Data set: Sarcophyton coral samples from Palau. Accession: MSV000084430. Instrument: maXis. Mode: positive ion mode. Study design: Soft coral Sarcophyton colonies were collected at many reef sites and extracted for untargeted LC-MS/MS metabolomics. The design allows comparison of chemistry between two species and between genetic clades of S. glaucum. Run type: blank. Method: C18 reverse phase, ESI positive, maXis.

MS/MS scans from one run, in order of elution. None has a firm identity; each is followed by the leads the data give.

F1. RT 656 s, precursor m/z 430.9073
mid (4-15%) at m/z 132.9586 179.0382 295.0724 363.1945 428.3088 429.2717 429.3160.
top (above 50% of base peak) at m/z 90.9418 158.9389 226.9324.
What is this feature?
Likely inorganic or metal-containing ion. Confidence 0.80.

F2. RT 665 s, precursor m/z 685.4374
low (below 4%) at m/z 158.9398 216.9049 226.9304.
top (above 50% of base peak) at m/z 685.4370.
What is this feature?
The ion is C42H63NaO4P+. Another ion of the same compound would help confirm this.

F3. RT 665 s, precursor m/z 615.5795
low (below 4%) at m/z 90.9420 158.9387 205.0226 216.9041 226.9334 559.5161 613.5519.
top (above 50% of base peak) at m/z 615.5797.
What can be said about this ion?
Likely inorganic or metal-containing ion. Confidence 0.80.

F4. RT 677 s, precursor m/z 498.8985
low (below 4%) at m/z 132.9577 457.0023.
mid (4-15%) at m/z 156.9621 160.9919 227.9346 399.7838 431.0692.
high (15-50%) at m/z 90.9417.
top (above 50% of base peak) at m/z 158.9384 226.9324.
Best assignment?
Likely inorganic or metal-containing ion. Confidence 0.80.

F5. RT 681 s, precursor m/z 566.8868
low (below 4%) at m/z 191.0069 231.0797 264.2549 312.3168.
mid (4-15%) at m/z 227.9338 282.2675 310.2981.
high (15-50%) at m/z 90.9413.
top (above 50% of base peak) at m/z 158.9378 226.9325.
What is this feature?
Likely inorganic or metal-containing ion. Confidence 0.80.

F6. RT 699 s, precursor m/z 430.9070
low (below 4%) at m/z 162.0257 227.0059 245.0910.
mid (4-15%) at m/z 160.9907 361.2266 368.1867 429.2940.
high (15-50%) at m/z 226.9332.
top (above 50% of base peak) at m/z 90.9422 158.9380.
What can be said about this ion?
Likely inorganic or metal-containing ion. Confidence 0.80.

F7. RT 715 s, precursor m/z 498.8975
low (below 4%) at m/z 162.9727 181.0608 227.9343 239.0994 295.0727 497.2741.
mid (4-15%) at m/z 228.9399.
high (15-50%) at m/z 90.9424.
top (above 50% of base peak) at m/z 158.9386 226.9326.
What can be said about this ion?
Likely inorganic or metal-containing ion. Confidence 0.80.

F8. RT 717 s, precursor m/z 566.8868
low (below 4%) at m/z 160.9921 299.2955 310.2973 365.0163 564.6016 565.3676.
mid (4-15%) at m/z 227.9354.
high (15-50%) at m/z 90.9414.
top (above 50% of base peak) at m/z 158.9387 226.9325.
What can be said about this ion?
Likely inorganic or metal-containing ion. Confidence 0.80.
